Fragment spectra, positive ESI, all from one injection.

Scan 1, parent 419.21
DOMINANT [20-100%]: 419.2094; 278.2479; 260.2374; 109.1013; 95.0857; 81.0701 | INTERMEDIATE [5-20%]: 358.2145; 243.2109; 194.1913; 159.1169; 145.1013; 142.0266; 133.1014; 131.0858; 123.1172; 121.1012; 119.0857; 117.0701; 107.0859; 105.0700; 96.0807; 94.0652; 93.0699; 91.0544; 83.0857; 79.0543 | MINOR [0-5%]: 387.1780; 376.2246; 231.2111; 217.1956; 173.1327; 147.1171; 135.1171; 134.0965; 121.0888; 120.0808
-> Low-mass fragments fit 131.0858 C10H11+, 123.1172 C9H15+, 121.1012 C9H13+, 119.0857 C9H11+, 117.0701 C9H9+, 109.1013 C8H13+, 107.0859 C8H11+, 105.0700 C8H9+, 96.0807 C6H10N+, 95.0857 C7H11+, 94.0652 C6H8N+, 93.0699 C7H9+, 91.0544 C7H7+, 83.0857 C6H11+, 81.0701 C6H9+, 79.0543 C6H7+. RT 503 s.

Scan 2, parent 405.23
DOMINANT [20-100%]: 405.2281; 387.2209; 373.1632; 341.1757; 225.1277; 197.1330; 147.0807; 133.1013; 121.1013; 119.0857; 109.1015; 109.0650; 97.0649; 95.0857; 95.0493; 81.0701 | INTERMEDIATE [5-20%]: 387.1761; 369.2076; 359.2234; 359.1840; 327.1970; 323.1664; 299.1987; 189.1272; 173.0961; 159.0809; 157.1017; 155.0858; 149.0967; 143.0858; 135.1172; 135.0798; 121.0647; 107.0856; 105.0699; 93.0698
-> Low-mass fragments fit 155.0858 C12H11+, 149.0967 C10H13O+, 143.0858 C11H11+, 135.1172 C10H15+, 121.1013 C9H13+, 119.0857 C9H11+, 109.1015 C8H13+, 109.0650 C7H9O+, 107.0856 C8H11+, 105.0699 C8H9+, 95.0857 C7H11+, 95.0493 C6H7O+, 93.0698 C7H9+, 81.0701 C6H9+. RT 509 s.

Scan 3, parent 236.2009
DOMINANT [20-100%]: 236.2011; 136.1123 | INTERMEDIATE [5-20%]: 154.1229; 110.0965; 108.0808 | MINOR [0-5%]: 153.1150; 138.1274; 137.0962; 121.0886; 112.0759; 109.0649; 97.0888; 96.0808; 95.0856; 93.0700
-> Low-mass fragments fit 154.1229 C9H16NO+, 136.1123 C9H14N+, 110.0965 C7H12N+, 108.0808 C7H10N+. RT 494 s.

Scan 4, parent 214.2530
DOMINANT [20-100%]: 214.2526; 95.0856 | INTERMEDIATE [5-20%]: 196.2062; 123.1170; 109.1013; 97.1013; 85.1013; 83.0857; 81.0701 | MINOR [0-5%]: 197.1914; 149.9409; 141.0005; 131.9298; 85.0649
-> Low-mass fragments fit 85.1013 C6H13+. RT 528 s.

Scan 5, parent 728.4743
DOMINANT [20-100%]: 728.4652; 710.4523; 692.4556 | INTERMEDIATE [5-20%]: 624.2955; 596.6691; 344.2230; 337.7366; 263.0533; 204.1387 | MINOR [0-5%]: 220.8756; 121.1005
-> No confident match or formula. RT 479 s.

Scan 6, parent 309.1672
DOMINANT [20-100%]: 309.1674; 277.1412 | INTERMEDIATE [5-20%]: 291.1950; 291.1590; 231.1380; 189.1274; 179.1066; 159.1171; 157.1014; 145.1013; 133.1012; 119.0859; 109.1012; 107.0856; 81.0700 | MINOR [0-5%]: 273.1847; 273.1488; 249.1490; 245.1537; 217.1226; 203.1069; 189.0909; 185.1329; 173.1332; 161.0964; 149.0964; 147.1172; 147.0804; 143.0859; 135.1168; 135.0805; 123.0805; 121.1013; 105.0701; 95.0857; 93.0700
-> Low-mass fragments fit 173.1332 C13H17+, 147.1172 C11H15+, 143.0859 C11H11+, 135.1168 C10H15+, 121.1013 C9H13+, 119.0859 C9H11+, 109.1012 C8H13+, 107.0856 C8H11+, 105.0701 C8H9+, 95.0857 C7H11+, 93.0700 C7H9+, 81.0700 C6H9+. RT 495 s.

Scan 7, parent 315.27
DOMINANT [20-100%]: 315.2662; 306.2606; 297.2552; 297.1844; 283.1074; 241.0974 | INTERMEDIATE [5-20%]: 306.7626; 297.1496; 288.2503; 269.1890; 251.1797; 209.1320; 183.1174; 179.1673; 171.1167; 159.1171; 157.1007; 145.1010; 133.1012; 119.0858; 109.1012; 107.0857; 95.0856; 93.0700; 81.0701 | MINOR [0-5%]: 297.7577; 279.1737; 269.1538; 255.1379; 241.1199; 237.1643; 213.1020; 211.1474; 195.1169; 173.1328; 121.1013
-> Low-mass fragments fit 171.1167 C13H15+, 119.0858 C9H11+, 109.1012 C8H13+, 107.0857 C8H11+, 95.0856 C7H11+, 93.0700 C7H9+, 81.0701 C6H9+. RT 546 s.

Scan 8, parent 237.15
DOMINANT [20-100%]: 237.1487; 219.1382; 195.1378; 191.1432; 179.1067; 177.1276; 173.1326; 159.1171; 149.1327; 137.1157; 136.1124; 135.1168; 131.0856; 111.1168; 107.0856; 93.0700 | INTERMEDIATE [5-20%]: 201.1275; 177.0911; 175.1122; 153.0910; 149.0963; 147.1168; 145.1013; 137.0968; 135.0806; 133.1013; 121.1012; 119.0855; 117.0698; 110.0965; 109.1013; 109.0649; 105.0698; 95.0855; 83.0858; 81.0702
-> Low-mass fragments fit 173.1326 C13H17+, 149.1327 C11H17+, 149.0963 C10H13O+, 147.1168 C11H15+, 137.0968 C9H13O+, 135.1168 C10H15+, 131.0856 C10H11+, 121.1012 C9H13+, 119.0855 C9H11+, 117.0698 C9H9+, 111.1168 C8H15+, 109.1013 C8H13+, 107.0856 C8H11+, 105.0698 C8H9+, 95.0855 C7H11+, 93.0700 C7H9+, 83.0858 C6H11+, 81.0702 C6H9+. RT 493 s.

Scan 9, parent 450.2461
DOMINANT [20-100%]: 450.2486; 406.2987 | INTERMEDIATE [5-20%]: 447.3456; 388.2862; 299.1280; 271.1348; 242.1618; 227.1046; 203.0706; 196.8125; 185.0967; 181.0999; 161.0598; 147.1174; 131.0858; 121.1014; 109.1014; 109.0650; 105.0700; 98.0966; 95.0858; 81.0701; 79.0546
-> Low-mass fragments fit 147.1174 C11H15+, 131.0858 C10H11+, 121.1014 C9H13+, 109.1014 C8H13+, 109.0650 C7H9O+, 105.0700 C8H9+, 98.0966 C6H12N+, 95.0858 C7H11+, 81.0701 C6H9+, 79.0546 C6H7+. RT 508 s.

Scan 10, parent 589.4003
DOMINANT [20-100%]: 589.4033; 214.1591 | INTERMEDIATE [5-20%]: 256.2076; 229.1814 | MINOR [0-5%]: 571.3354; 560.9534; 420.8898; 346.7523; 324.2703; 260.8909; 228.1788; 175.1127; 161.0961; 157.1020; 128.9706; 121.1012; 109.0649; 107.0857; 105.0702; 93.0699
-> Low-mass fragments fit 121.1012 C9H13+, 107.0857 C8H11+, 105.0702 C8H9+, 93.0699 C7H9+. RT 554 s.

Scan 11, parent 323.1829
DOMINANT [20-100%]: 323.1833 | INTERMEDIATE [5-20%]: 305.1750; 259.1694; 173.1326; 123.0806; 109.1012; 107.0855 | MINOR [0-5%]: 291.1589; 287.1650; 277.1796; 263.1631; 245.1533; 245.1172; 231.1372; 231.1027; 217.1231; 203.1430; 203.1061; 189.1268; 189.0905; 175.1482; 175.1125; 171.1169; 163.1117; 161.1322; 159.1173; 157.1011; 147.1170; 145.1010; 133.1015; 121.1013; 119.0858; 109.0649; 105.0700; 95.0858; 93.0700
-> Low-mass fragments fit 173.1326 C13H17+, 171.1169 C13H15+, 161.1322 C12H17+, 147.1170 C11H15+, 121.1013 C9H13+, 119.0858 C9H11+, 109.1012 C8H13+, 107.0855 C8H11+, 105.0700 C8H9+, 95.0858 C7H11+, 93.0700 C7H9+. RT 544 s.

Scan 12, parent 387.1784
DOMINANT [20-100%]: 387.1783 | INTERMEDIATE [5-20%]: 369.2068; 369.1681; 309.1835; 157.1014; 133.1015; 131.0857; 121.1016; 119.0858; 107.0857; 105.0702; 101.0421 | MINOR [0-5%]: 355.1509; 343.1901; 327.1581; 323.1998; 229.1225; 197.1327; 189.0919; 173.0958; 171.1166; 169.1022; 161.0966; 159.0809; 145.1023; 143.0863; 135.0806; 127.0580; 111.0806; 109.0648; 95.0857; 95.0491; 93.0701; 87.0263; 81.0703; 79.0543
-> Low-mass fragments fit 171.1166 C13H15+, 169.1022 C13H13+, 143.0863 C11H11+, 135.0806 C9H11O+, 131.0857 C10H11+, 121.1016 C9H13+, 119.0858 C9H11+, 111.0806 C7H11O+, 107.0857 C8H11+, 105.0702 C8H9+, 95.0857 C7H11+, 93.0701 C7H9+, 81.0703 C6H9+, 79.0543 C6H7+. RT 520 s.

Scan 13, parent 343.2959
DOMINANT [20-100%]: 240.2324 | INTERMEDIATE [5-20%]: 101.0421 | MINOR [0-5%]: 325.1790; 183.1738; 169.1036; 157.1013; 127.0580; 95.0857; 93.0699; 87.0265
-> Unassigned. RT 512 s.

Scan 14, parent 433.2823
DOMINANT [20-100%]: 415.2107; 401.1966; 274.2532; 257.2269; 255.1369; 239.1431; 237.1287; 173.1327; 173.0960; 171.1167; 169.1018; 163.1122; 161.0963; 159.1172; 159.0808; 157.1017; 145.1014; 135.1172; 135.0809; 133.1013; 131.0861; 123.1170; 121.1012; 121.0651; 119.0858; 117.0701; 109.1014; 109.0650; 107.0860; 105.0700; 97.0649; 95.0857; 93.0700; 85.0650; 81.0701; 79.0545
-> Low-mass fragments fit 173.1327 C13H17+, 171.1167 C13H15+, 169.1018 C13H13+, 163.1122 C11H15O+, 135.1172 C10H15+, 135.0809 C9H11O+, 131.0861 C10H11+, 123.1170 C9H15+, 121.1012 C9H13+, 121.0651 C8H9O+, 119.0858 C9H11+, 117.0701 C9H9+, 109.1014 C8H13+, 109.0650 C7H9O+, 107.0860 C8H11+, 105.0700 C8H9+, 95.0857 C7H11+, 93.0700 C7H9+, 85.0650 C5H9O+, 81.0701 C6H9+, 79.0545 C6H7+. RT 523 s.

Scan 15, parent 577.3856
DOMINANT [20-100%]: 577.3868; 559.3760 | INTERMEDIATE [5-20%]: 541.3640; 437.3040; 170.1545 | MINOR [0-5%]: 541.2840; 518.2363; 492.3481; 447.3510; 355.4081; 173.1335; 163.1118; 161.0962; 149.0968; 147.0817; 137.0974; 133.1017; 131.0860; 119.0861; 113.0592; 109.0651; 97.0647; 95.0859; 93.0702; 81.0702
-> Low-mass fragments fit 173.1335 C13H17+, 170.1545 C10H20NO+, 149.0968 C10H13O+, 131.0860 C10H11+, 119.0861 C9H11+, 109.0651 C7H9O+, 95.0859 C7H11+, 93.0702 C7H9+, 81.0702 C6H9+. RT 476 s.

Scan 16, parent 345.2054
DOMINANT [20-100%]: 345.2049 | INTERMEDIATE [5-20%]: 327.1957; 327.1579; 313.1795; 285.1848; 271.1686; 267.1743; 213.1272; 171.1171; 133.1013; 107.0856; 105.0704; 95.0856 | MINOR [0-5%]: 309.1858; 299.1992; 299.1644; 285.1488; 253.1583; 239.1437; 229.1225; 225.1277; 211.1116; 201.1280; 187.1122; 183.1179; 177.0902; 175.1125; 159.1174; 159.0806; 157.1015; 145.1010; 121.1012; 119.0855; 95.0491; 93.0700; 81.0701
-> Low-mass fragments fit 171.1171 C13H15+, 121.1012 C9H13+, 119.0855 C9H11+, 107.0856 C8H11+, 105.0704 C8H9+, 95.0856 C7H11+, 93.0700 C7H9+, 81.0701 C6H9+. RT 561 s.

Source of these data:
Source given for the study: environmental samples
Mass spectrometer: Q Exactive
Study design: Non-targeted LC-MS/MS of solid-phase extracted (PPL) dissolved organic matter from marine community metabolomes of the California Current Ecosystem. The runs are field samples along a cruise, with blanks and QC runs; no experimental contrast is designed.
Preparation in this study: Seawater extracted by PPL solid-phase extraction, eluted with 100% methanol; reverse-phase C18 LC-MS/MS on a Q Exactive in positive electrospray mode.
Material: seawater dissolved organic matter
Latitude and longitude as deposited: 34.85 N, 121.49 W
Extract: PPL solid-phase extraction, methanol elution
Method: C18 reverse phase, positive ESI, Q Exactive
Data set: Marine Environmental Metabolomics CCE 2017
